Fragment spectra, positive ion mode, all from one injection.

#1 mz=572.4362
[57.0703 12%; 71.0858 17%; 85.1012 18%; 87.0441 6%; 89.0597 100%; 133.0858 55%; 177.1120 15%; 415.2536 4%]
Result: [M+NH4]+ of C28H58O10; a weak lead is CCCCCCCCCCOCCOCCOCCOCCOCCOCCOCCOCCOCCO or something close to it. Likely class: Organooxygen compounds. Confidence 0.54. It comes off at 6.2 min.
Peak assignments: m/z 57.0703 C4H9+; m/z 71.0858 C5H11+; m/z 85.1012 C6H13+; m/z 87.0441 C4H7O2+; m/z 89.0597 C4H9O2+; m/z 177.1120 C8H17O4+; m/z 415.2536 C18H39O10+
Possible structures for C28H58O10 [M+NH4]+ (probability): CCCCCCCCCCOCCOCCOCCOCCOCCOCCOCCOCCOCCO (0.54); CC(C)CCCCCCCOCCOCCOCCOCCOCCOCCOCCOCCOCCO (0.04); not listed (0.42)

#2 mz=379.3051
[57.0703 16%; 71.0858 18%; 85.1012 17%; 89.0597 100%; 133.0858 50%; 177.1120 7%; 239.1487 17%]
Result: [M+H]+ of C20H42O6; a weak lead is 2-[2-[2-[2-(2-decoxyethoxy)ethoxy]ethoxy]ethoxy]ethanol, CCCCCCCCCCOCCOCCOCCOCCOCCO or something close to it. Likely class: Organooxygen compounds. Confidence 0.63. It comes off at 6.2 min.
Peak assignments: m/z 57.0703 C4H9+; m/z 71.0858 C5H11+; m/z 85.1012 C6H13+; m/z 89.0597 C4H9O2+; m/z 177.1120 C8H17O4+; m/z 239.1487 C10H23O6+
Possible structures for C20H42O6 [M+H]+ (probability): 2-[2-[2-[2-(2-decoxyethoxy)ethoxy]ethoxy]ethoxy]ethanol, CCCCCCCCCCOCCOCCOCCOCCOCCO (0.63); CCCCCCC(C)CCOCCOCCOCCOCCOCCO (0.03); not listed (0.34)

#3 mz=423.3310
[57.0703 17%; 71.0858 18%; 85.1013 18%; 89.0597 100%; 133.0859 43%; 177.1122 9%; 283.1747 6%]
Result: [M+H]+ of C22H46O7; a weak lead is CCCCCCCCCCOCCOCCOCCOCCOCCOCCO or something close to it. Likely class: Organooxygen compounds. Confidence 0.60. It comes off at 6.2 min.
Peak assignments: m/z 57.0703 C4H9+; m/z 71.0858 C5H11+; m/z 85.1013 C6H13+; m/z 89.0597 C4H9O2+; m/z 177.1122 C8H17O4+; m/z 283.1747 C12H27O7+
Possible structures for C22H46O7 [M+H]+ (probability): CCCCCCCCCCOCCOCCOCCOCCOCCOCCO (0.60); not listed (0.40)

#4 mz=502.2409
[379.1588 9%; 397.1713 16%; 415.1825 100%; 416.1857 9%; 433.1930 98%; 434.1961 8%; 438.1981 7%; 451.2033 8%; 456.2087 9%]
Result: Formula candidates: C20H41NO11P+ (score 0.23, explains 80%). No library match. It comes off at 6.2 min.

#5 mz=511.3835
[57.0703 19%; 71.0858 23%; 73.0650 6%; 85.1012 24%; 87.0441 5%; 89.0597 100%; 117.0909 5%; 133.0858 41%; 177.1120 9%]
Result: [M+H]+ of C26H54O9; a weak lead is CCCCCCCCCCOCCOCCOCCOCCOCCOCCOCCOCCO or something close to it. Likely class: Organooxygen compounds. Confidence 0.62. It comes off at 6.2 min.
Peak assignments: m/z 57.0703 C4H9+; m/z 71.0858 C5H11+; m/z 73.0650 C4H9O+; m/z 85.1012 C6H13+; m/z 87.0441 C4H7O2+; m/z 89.0597 C4H9O2+; m/z 117.0909 C6H13O2+; m/z 177.1120 C8H17O4+
Possible structures for C26H54O9 [M+H]+ (probability): CCCCCCCCCCOCCOCCOCCOCCOCCOCCOCCOCCO (0.62); not listed (0.38)

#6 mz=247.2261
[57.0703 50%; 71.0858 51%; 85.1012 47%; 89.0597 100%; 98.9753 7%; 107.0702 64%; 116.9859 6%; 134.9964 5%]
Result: [M+H]+ of C14H30O3; a weak lead is 2-(2-decoxyethoxy)ethanol, CCCCCCCCCCOCCOCCO or something close to it. Likely class: Organooxygen compounds. Confidence 0.69. It comes off at 6.2 min.
Peak assignments: m/z 57.0703 C4H9+; m/z 71.0858 C5H11+; m/z 85.1012 C6H13+; m/z 107.0702 C4H11O3+
Possible structures for C14H30O3 [M+H]+ (probability): 2-(2-decoxyethoxy)ethanol, CCCCCCCCCCOCCOCCO (0.69); not listed (0.31)

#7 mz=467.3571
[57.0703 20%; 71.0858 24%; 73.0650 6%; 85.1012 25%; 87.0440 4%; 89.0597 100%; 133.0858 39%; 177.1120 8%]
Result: [M+H]+ of C24H50O8; a weak lead is CCCCCCCCCCOCCOCCOCCOCCOCCOCCOCCO or something close to it. Likely class: Organooxygen compounds. Confidence 0.56. It comes off at 6.2 min.
Peak assignments: m/z 57.0703 C4H9+; m/z 71.0858 C5H11+; m/z 73.0650 C4H9O+; m/z 85.1012 C6H13+; m/z 87.0440 C4H7O2+; m/z 89.0597 C4H9O2+; m/z 177.1120 C8H17O4+
Possible structures for C24H50O8 [M+H]+ (probability): CCCCCCCCCCOCCOCCOCCOCCOCCOCCOCCO (0.56); not listed (0.44)

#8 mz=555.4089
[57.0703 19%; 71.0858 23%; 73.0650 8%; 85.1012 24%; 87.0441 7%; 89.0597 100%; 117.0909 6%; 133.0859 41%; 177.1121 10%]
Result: [M+H]+ of C28H58O10; a weak lead is CCCCCCCCCCOCCOCCOCCOCCOCCOCCOCCOCCOCCO or something close to it. Likely class: Organooxygen compounds. Confidence 0.53. It comes off at 6.2 min.
Peak assignments: m/z 57.0703 C4H9+; m/z 71.0858 C5H11+; m/z 73.0650 C4H9O+; m/z 85.1012 C6H13+; m/z 87.0441 C4H7O2+; m/z 89.0597 C4H9O2+; m/z 117.0909 C6H13O2+; m/z 177.1121 C8H17O4+
Possible structures for C28H58O10 [M+H]+ (probability): CCCCCCCCCCOCCOCCOCCOCCOCCOCCOCCOCCOCCO (0.53); CC(C)CCCCCCCOCCOCCOCCOCCOCCOCCOCCOCCOCCO (0.06); not listed (0.41)

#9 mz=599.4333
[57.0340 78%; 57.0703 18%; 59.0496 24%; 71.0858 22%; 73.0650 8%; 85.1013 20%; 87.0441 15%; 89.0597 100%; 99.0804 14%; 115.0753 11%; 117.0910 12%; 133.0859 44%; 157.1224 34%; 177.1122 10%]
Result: [M+H]+ of C30H62O11; a weak lead is CCCCCCCCCCOCCOCCOCCOCCOCCOCCOCCOCCOCCOCCO or something close to it. Likely class: Organooxygen compounds. Confidence 0.53. It comes off at 6.2 min.
Peak assignments: m/z 57.0340 C3H5O+; m/z 57.0703 C4H9+; m/z 59.0496 C3H7O+; m/z 71.0858 C5H11+; m/z 73.0650 C4H9O+; m/z 85.1013 C6H13+; m/z 87.0441 C4H7O2+; m/z 89.0597 C4H9O2+; m/z 99.0804 C6H11O+; m/z 115.0753 C6H11O2+; m/z 117.0910 C6H13O2+; m/z 157.1224 C9H17O2+; m/z 177.1122 C8H17O4+
Possible structures for C30H62O11 [M+H]+ (probability): CCCCCCCCCCOCCOCCOCCOCCOCCOCCOCCOCCOCCOCCO (0.53); CCCCCCC(CCC)OCCOCCOCCOCCOCCOCCOCCOCCOCCOCCO (0.03); not listed (0.44)

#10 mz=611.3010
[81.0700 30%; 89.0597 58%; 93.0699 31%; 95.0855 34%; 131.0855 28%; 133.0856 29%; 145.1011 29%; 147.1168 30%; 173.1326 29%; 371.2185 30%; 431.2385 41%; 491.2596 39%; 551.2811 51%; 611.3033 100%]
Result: Mass differences fit C2H4O2 to 551.2811, C6H12O6 to 431.2385. By mass alone: 173.1326 C13H17+, 147.1168 C11H15+, 145.1011 C11H13+, 131.0855 C10H11+, 95.0855 C7H11+, 93.0699 C7H9+, 89.0597 C4H9O2+, 81.0700 C6H9+. Commonly read as 89.0597 (polyethylene glycol unit), though other structures fit. Formula: undetermined. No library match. It comes off at 6.2 min.

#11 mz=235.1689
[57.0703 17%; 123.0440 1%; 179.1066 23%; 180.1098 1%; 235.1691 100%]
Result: Likely 3,5-Ditert-butyl-4-hydroxybenzaldehyde, CC(C)(C)c1cc(C=O)cc(C(C)(C)C)c1O (C15H22O2, [M+H]+). Confidence 0.88. It comes off at 6.3 min.
Peak assignments: m/z 57.0703 C4H9+ from *C(C)(C)C; m/z 123.0440 C7H7O2+; m/z 179.1066 C11H15O2+ from *c1cc(C=O)cc(C(C)(C)C)c1O; m/z 235.1691 C15H23O2+ precursor
Possible structures for C15H22O2 [M+H]+ (probability): 3,5-Ditert-butyl-4-hydroxybenzaldehyde, CC(C)(C)c1cc(C=O)cc(C(C)(C)C)c1O (0.88); 3,5-Di-tert-butylsalicylaldehyde, CC(C)(C)c1cc(C=O)c(O)c(C(C)(C)C)c1 (0.06); not listed (0.06)

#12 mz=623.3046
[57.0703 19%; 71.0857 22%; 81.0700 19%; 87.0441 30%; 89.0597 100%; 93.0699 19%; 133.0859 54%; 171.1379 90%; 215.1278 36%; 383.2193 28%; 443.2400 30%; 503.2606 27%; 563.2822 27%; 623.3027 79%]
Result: Mass differences fit C2H4O2 to 563.2822, C6H12O6 to 443.2400. By mass alone: 171.1379 C10H19O2+, 93.0699 C7H9+, 89.0597 C4H9O2+, 87.0441 C4H7O2+, 81.0700 C6H9+, 71.0857 C5H11+, 57.0703 C4H9+. Commonly read as 89.0597 (polyethylene glycol unit), though other structures fit. Formula candidates: C30H48NaO12+ (score 0.14, explains 100%). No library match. It comes off at 6.3 min.

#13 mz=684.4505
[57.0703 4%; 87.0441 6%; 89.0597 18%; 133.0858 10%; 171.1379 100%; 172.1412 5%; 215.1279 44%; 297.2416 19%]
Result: Best ion formula, uncertain: C31H67NNaO13+. This ion alone may not settle the call. Confidence 0.82. It comes off at 6.3 min.
Peak assignments: m/z 57.0703 C4H9+; m/z 87.0441 C4H7O2+; m/z 89.0597 C4H9O2+; m/z 171.1379 C10H19O2+; m/z 215.1279 C11H19O4+; m/z 297.2416 C18H33O3+

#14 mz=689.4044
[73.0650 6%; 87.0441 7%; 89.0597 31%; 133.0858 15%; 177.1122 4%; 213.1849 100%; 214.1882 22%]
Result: [2M+H]+ of C21H28O4; a weak lead is 11-Nor-9-carboxy-.DELTA.9-THC, CCCCCc1cc(O)c2c(c1)OC(C)(C)C1CCC(C(=O)O)=CC21 or something close to it. This ion alone may not settle the call. Confidence 0.60. It comes off at 6.3 min.
Peak assignments: m/z 73.0650 C4H9O+; m/z 87.0441 C4H7O2+; m/z 213.1849 C13H25O2+

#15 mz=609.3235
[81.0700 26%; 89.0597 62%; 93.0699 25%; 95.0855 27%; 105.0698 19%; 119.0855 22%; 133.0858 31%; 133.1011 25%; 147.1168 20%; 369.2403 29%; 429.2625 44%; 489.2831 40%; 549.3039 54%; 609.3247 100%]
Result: Mass differences fit C2H4O2 to 549.3039. By mass alone: 147.1168 C11H15+, 119.0855 C9H11+, 105.0698 C8H9+, 95.0855 C7H11+, 93.0699 C7H9+, 89.0597 C4H9O2+, 81.0700 C6H9+. Commonly read as 89.0597 (polyethylene glycol unit), though other structures fit. Formula candidates: C30H50NaO11+ (score 0.23, explains 100%). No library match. It comes off at 6.3 min.

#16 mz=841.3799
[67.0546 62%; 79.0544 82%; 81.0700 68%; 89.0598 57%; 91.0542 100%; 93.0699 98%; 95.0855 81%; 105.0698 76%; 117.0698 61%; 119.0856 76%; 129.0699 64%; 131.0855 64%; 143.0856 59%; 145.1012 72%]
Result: By mass alone: 145.1012 C11H13+, 143.0856 C11H11+, 131.0855 C10H11+, 129.0699 C10H9+, 119.0856 C9H11+, 117.0698 C9H9+, 105.0698 C8H9+, 95.0855 C7H11+, 93.0699 C7H9+, 91.0542 C7H7+, 89.0598 C4H9O2+, 81.0700 C6H9+, 79.0544 C6H7+, 67.0546 C5H7+. Commonly read as 91.0542 (benzyl or tropylium), 89.0598 (polyethylene glycol unit), though other structures fit. Formula: undetermined. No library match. It comes off at 6.3 min.

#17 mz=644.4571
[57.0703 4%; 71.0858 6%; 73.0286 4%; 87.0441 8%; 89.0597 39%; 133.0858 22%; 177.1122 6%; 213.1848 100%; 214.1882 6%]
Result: Ion C31H66NO12+, likely [M+NH4]+ of C31H62O12; structure open. Likely class: Fatty Acyls. Confidence 0.89. It comes off at 6.3 min.
Peak assignments: m/z 57.0703 C4H9+; m/z 71.0858 C5H11+; m/z 73.0286 C3H5O2+; m/z 87.0441 C4H7O2+; m/z 89.0597 C4H9O2+; m/z 177.1122 C8H17O4+; m/z 213.1848 C13H25O2+
Possible structures for C31H62O12 [M+NH4]+ (probability): CCCCCCCCCCC(=O)OCCOCCOCCOCCOCCOCCOCCOCCOCCOCCO (in silico) (0.20); not listed (0.80)

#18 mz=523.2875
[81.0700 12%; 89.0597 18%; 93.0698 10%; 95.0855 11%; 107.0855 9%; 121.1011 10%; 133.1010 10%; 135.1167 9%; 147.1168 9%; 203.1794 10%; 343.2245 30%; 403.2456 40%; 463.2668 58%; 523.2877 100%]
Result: Ion C26H44NaO9+, likely [M+Na]+ of C26H44O9; structure open. Confidence 0.88. It comes off at 6.3 min.
Peak assignments: m/z 81.0700 C6H9+; m/z 89.0597 C4H9O2+; m/z 93.0698 C7H9+; m/z 95.0855 C7H11+; m/z 107.0855 C8H11+; m/z 121.1011 C9H13+; m/z 135.1167 C10H15+; m/z 147.1168 C11H15+; m/z 203.1794 C15H23+; m/z 343.2245 C20H32NaO3+; m/z 403.2456 C22H36NaO5+; m/z 463.2668 C24H40NaO7+ (C2H4O2 lost); m/z 523.2877 C26H44NaO9+ precursor

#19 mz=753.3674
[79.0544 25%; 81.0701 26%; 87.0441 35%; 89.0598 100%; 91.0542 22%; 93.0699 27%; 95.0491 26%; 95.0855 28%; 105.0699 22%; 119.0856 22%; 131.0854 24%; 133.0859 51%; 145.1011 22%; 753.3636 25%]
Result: By mass alone: 145.1011 C11H13+, 131.0854 C10H11+, 119.0856 C9H11+, 105.0699 C8H9+, 95.0855 C7H11+, 95.0491 C6H7O+, 93.0699 C7H9+, 91.0542 C7H7+, 89.0598 C4H9O2+, 87.0441 C4H7O2+, 81.0701 C6H9+, 79.0544 C6H7+. Commonly read as 91.0542 (benzyl or tropylium), 89.0598 (polyethylene glycol unit), though other structures fit. Formula candidates: C38H57O15+ (score 0.36, explains 100%). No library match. It comes off at 6.3 min.

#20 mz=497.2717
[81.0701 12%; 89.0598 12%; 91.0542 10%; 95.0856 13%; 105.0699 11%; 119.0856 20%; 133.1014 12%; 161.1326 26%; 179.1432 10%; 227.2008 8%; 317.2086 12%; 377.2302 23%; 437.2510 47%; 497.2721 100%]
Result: Ion C24H42NaO9+, likely [M+Na]+ of C24H42O9; structure open. Confidence 0.81. It comes off at 6.3 min.
Peak assignments: m/z 81.0701 C6H9+; m/z 89.0598 C4H9O2+; m/z 91.0542 C7H7+; m/z 95.0856 C7H11+; m/z 105.0699 C8H9+; m/z 119.0856 C9H11+; m/z 161.1326 C12H17+; m/z 179.1432 C12H19O+; m/z 227.2008 C14H27O2+; m/z 317.2086 C18H30NaO3+; m/z 377.2302 C20H34NaO5+; m/z 437.2510 C22H38NaO7+ (C2H4O2 lost); m/z 497.2721 C24H42NaO9+ precursor

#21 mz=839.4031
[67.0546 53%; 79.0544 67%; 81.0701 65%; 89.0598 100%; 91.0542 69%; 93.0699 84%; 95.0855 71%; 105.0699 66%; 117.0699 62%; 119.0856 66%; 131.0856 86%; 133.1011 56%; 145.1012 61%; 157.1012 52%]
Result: By mass alone: 157.1012 C12H13+, 145.1012 C11H13+, 131.0856 C10H11+, 119.0856 C9H11+, 117.0699 C9H9+, 105.0699 C8H9+, 95.0855 C7H11+, 93.0699 C7H9+, 91.0542 C7H7+, 89.0598 C4H9O2+, 81.0701 C6H9+, 79.0544 C6H7+, 67.0546 C5H7+. Commonly read as 91.0542 (benzyl or tropylium), 89.0598 (polyethylene glycol unit), though other structures fit. Formula: undetermined. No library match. It comes off at 6.3 min.

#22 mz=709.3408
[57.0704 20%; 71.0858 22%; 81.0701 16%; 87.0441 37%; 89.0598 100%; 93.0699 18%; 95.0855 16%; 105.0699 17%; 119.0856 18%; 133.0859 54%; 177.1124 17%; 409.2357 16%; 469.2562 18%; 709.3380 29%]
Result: By mass alone: 119.0856 C9H11+, 105.0699 C8H9+, 95.0855 C7H11+, 93.0699 C7H9+, 89.0598 C4H9O2+, 87.0441 C4H7O2+, 81.0701 C6H9+, 71.0858 C5H11+, 57.0704 C4H9+. Commonly read as 89.0598 (polyethylene glycol unit), though other structures fit. Formula candidates: C29H58O17P+ (score 0.23, explains 100%); C34H54NaO14+ (score 0.09, explains 100%). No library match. It comes off at 6.3 min.

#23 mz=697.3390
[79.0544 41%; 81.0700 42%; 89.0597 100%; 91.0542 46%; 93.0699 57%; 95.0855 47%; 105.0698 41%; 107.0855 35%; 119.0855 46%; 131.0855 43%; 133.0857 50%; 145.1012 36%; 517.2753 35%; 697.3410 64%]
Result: Mass differences fit C6H12O6 to 517.2753. By mass alone: 145.1012 C11H13+, 131.0855 C10H11+, 119.0855 C9H11+, 107.0855 C8H11+, 105.0698 C8H9+, 95.0855 C7H11+, 93.0699 C7H9+, 91.0542 C7H7+, 89.0597 C4H9O2+, 81.0700 C6H9+, 79.0544 C6H7+. Commonly read as 91.0542 (benzyl or tropylium), 89.0597 (polyethylene glycol unit), though other structures fit. Formula candidates: C30H53N2O16+ (score 0.36, explains 100%). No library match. It comes off at 6.4 min.

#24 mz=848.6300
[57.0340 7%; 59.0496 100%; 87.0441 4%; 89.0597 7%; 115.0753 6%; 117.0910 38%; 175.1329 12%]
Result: Likely CC(O)COC(C)COC(C)COC(C)COC(C)COC(C)COC(C)COC(C)COC(C)COC(C)COC(C)COC(C)COC(C)COC(C)CO (C42H86O15, [M+NH4]+). Likely class: Organooxygen compounds. Confidence 0.78. It comes off at 6.4 min.
Peak assignments: m/z 57.0340 C3H5O+; m/z 59.0496 C3H7O+; m/z 87.0441 C4H7O2+; m/z 89.0597 C4H9O2+ from *COC(C)CO; m/z 115.0753 C6H11O2+; m/z 117.0910 C6H13O2+; m/z 175.1329 C9H19O3+
Possible structures for C42H86O15 [M+NH4]+ (probability): CC(O)COC(C)COC(C)COC(C)COC(C)COC(C)COC(C)COC(C)COC(C)COC(C)COC(C)COC(C)COC(C)COC(C)CO (0.78); not listed (0.22)

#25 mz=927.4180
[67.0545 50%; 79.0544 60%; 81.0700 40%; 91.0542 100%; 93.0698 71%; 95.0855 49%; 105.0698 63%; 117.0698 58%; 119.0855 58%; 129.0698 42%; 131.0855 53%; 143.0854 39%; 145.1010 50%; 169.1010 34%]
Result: By mass alone: 169.1010 C13H13+, 145.1010 C11H13+, 143.0854 C11H11+, 131.0855 C10H11+, 129.0698 C10H9+, 119.0855 C9H11+, 117.0698 C9H9+, 105.0698 C8H9+, 95.0855 C7H11+, 93.0698 C7H9+, 91.0542 C7H7+, 81.0700 C6H9+, 79.0544 C6H7+, 67.0545 C5H7+. Commonly read as 91.0542 (benzyl or tropylium), though other structures fit. Formula: undetermined. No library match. It comes off at 6.4 min.

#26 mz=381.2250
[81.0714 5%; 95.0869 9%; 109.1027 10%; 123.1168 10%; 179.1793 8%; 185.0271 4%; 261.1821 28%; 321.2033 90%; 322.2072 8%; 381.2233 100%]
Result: Ion C19H34NaO6+, likely [M+Na]+ of C19H34O6; structure open. A better scan would help confirm this. Confidence 0.91. It comes off at 6.4 min.
Peak assignments: m/z 123.1168 C9H15+; m/z 179.1793 C13H23+; m/z 261.1821 C15H26NaO2+; m/z 321.2033 C17H30NaO4+ (C2H4O2 lost); m/z 381.2233 C19H34NaO6+ precursor

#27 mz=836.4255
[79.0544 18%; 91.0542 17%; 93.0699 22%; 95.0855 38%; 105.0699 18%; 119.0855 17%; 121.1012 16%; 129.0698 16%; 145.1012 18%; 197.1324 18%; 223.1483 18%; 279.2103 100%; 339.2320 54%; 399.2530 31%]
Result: By mass alone: 145.1012 C11H13+, 129.0698 C10H9+, 121.1012 C9H13+, 119.0855 C9H11+, 105.0699 C8H9+, 95.0855 C7H11+, 93.0699 C7H9+, 91.0542 C7H7+, 79.0544 C6H7+. Commonly read as 91.0542 (benzyl or tropylium), though other structures fit. Formula: undetermined. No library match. It comes off at 6.4 min.

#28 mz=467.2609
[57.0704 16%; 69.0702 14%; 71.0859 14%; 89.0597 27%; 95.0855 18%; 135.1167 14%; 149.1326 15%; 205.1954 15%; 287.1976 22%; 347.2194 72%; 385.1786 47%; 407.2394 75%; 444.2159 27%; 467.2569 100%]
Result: Mass differences fit C2H4O2 to 407.2394, C6H12O6 to 287.1976. By mass alone: 149.1326 C11H17+, 135.1167 C10H15+, 95.0855 C7H11+, 89.0597 C4H9O2+, 71.0859 C5H11+, 69.0702 C5H9+, 57.0704 C4H9+. Commonly read as 89.0597 (polyethylene glycol unit), though other structures fit. Formula: undetermined. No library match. It comes off at 6.4 min.

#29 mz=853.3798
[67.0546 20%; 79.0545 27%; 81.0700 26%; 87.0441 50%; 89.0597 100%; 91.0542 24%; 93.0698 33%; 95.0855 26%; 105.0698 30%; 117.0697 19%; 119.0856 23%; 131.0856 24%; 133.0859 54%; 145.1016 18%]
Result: By mass alone: 145.1016 C11H13+, 131.0856 C10H11+, 119.0856 C9H11+, 117.0697 C9H9+, 105.0698 C8H9+, 95.0855 C7H11+, 93.0698 C7H9+, 91.0542 C7H7+, 89.0597 C4H9O2+, 87.0441 C4H7O2+, 81.0700 C6H9+, 79.0545 C6H7+, 67.0546 C5H7+. Commonly read as 91.0542 (benzyl or tropylium), 89.0597 (polyethylene glycol unit), though other structures fit. Formula: undetermined. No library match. It comes off at 6.4 min.

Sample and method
Organism: Homo sapiens
Instrument: Q Exactive
Study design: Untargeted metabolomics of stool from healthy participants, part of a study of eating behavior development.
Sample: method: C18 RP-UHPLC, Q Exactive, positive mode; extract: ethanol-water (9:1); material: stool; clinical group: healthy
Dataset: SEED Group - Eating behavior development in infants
Keywords: Metabolomics
